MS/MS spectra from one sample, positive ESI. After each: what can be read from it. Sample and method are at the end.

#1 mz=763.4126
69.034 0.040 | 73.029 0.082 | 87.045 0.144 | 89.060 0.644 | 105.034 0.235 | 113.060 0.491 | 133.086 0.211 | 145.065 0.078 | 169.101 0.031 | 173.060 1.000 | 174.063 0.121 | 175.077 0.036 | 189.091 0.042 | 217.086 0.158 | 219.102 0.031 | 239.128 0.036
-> Small ions: 89.060 C4H9O2+, 87.045 C4H7O2+, 73.029 C3H5O2+. Commonly read as 89.060 (polyethylene glycol unit), though other structures fit. RT 636 s.

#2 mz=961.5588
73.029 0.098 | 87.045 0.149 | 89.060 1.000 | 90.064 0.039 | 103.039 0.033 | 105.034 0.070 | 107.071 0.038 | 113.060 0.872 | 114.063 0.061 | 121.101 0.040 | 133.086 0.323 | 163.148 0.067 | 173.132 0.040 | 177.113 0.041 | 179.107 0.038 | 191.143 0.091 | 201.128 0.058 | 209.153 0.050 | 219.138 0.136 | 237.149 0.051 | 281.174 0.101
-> Small ions: 89.060 C4H9O2+, 87.045 C4H7O2+, 73.029 C3H5O2+. Commonly read as 89.060 (polyethylene glycol unit), though other structures fit. RT 635 s.

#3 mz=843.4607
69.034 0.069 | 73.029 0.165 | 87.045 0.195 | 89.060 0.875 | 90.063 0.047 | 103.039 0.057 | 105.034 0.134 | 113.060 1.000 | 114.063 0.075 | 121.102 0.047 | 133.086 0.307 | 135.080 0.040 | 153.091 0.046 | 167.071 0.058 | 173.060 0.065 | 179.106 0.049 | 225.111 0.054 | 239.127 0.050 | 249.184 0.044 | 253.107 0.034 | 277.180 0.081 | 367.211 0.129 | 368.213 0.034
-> Small ions: 103.039 C4H7O3+, 89.060 C4H9O2+, 87.045 C4H7O2+, 73.029 C3H5O2+. Commonly read as 89.060 (polyethylene glycol unit), though other structures fit. RT 639 s.

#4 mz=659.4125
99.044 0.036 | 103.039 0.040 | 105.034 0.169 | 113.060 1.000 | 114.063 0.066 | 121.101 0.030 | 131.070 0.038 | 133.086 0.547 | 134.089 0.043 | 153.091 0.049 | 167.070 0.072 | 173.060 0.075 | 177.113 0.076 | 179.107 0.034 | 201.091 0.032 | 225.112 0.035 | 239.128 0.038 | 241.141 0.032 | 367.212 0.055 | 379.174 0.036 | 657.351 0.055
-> Candidate ion formulas, none certain: C38H59O9+ (score 0.23, explains 85%); C36H60NaO9+ (score 0.09, explains 88%). RT 639 s.

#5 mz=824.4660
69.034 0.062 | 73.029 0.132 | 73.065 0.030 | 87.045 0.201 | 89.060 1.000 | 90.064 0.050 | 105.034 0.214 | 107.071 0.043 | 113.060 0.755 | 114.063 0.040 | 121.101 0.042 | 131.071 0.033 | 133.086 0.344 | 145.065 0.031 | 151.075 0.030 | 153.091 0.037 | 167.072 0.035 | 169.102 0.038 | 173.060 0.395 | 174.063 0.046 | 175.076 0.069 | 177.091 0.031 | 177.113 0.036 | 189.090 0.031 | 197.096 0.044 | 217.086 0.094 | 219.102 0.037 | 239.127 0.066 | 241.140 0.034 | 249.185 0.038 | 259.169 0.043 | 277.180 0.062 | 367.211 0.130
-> Small ions: 89.060 C4H9O2+, 87.045 C4H7O2+, 73.029 C3H5O2+. Commonly read as 89.060 (polyethylene glycol unit), though other structures fit. RT 636 s.

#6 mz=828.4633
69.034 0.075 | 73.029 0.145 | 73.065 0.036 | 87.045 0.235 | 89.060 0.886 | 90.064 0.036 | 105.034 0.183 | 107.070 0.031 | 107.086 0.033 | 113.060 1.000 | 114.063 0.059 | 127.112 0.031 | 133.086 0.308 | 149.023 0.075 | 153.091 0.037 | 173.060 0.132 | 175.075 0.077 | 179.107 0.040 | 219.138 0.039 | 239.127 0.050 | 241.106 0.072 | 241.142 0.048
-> Small ions: 89.060 C4H9O2+, 87.045 C4H7O2+, 73.029 C3H5O2+. Commonly read as 89.060 (polyethylene glycol unit), though other structures fit. RT 635 s.

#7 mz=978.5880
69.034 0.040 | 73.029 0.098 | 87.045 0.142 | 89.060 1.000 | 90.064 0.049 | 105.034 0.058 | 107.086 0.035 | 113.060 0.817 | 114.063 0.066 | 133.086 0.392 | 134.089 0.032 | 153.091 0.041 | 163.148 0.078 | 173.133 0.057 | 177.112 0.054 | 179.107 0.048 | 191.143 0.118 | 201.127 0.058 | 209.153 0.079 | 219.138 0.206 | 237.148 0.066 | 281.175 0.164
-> Small ions: 89.060 C4H9O2+, 87.045 C4H7O2+, 73.029 C3H5O2+. Commonly read as 89.060 (polyethylene glycol unit), though other structures fit. RT 638 s.

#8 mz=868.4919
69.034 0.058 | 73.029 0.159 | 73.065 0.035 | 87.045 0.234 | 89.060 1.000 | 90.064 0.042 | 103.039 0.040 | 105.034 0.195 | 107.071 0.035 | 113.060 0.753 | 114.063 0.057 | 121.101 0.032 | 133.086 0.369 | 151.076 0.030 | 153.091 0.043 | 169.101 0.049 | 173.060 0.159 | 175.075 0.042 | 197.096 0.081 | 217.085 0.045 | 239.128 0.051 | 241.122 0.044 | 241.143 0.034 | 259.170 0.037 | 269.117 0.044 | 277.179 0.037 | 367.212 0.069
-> Small ions: 89.060 C4H9O2+, 87.045 C4H7O2+, 73.029 C3H5O2+. Commonly read as 89.060 (polyethylene glycol unit), though other structures fit. RT 637 s.

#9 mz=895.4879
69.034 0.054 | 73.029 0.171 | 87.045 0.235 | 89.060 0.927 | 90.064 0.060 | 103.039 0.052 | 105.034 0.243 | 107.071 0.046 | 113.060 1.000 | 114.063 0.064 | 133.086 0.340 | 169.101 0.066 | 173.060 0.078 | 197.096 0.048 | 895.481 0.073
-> Small ions: 103.039 C4H7O3+, 89.060 C4H9O2+, 87.045 C4H7O2+, 73.029 C3H5O2+. Commonly read as 89.060 (polyethylene glycol unit), though other structures fit. RT 632 s.

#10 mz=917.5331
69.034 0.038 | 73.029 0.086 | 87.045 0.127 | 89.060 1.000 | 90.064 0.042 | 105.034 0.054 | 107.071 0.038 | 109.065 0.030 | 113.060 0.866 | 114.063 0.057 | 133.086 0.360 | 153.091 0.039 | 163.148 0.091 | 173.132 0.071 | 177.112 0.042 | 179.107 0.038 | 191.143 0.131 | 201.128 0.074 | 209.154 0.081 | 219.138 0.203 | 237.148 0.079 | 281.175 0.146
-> Small ions: 89.060 C4H9O2+, 87.045 C4H7O2+, 73.029 C3H5O2+. Commonly read as 89.060 (polyethylene glycol unit), though other structures fit. RT 635 s.

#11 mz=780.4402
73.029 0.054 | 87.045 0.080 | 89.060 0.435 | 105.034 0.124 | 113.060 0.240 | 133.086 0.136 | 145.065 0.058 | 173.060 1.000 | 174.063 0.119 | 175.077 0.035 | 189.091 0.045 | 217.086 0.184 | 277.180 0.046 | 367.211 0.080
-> Ion formula probably C38H62N5O12+. (p = 0.55). RT 639 s.
Fragment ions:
  73.029 C3H5O2+
  87.045 C4H7O2+
  89.060 C4H9O2+
  105.034 C7H5O+
  113.060 C6H9O2+
  145.065 C10H9O+
  189.091 C12H13O2+
  217.086 C13H13O3+

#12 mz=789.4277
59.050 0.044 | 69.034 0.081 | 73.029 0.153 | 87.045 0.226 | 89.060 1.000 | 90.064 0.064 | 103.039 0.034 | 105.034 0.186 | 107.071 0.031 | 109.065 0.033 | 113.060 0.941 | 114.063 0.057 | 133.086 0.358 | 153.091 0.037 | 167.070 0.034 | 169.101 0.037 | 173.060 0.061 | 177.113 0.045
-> Small ions: 89.060 C4H9O2+, 87.045 C4H7O2+, 73.029 C3H5O2+. Commonly read as 89.060 (polyethylene glycol unit), though other structures fit. RT 636 s.

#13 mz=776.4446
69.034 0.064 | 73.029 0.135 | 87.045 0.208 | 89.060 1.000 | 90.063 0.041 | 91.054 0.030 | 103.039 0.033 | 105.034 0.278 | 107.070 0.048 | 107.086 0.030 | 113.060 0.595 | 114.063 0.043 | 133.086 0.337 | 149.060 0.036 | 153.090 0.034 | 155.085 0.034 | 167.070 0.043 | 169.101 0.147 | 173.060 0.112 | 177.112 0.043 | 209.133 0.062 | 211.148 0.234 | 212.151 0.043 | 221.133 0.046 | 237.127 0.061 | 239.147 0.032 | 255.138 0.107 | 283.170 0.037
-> Small ions: 89.060 C4H9O2+, 87.045 C4H7O2+, 73.029 C3H5O2+. Commonly read as 89.060 (polyethylene glycol unit), though other structures fit. RT 633 s.

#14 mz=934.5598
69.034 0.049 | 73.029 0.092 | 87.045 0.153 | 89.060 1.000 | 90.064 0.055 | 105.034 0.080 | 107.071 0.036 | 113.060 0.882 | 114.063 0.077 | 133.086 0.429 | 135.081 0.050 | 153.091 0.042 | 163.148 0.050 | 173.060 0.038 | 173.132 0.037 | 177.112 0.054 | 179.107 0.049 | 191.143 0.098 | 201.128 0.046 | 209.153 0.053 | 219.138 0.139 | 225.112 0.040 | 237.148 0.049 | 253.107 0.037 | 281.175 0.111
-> Small ions: 89.060 C4H9O2+, 87.045 C4H7O2+, 73.029 C3H5O2+. Commonly read as 89.060 (polyethylene glycol unit), though other structures fit. RT 633 s.

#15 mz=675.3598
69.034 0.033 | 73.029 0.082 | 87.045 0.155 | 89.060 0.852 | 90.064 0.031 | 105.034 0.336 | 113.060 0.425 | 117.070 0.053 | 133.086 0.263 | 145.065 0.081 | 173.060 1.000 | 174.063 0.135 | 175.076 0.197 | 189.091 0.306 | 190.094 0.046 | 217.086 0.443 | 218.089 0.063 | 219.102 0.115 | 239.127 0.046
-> Small ions: 89.060 C4H9O2+, 87.045 C4H7O2+, 73.029 C3H5O2+. Commonly read as 89.060 (polyethylene glycol unit), though other structures fit. RT 635 s.

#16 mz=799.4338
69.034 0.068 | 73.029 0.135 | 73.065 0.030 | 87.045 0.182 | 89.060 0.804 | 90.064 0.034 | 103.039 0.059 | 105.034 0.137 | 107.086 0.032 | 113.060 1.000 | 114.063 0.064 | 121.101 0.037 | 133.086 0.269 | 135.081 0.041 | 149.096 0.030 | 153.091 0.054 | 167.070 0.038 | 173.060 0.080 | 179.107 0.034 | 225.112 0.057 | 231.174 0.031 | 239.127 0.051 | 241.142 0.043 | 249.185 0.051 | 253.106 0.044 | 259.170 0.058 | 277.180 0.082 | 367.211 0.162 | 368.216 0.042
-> Small ions: 103.039 C4H7O3+, 89.060 C4H9O2+, 87.045 C4H7O2+, 73.029 C3H5O2+. Commonly read as 89.060 (polyethylene glycol unit), though other structures fit. RT 632 s.

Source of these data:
Species: Theonella swinhoei
Mass spectrometer: Q Exactive
Sample: strain: yellow chemotype
Data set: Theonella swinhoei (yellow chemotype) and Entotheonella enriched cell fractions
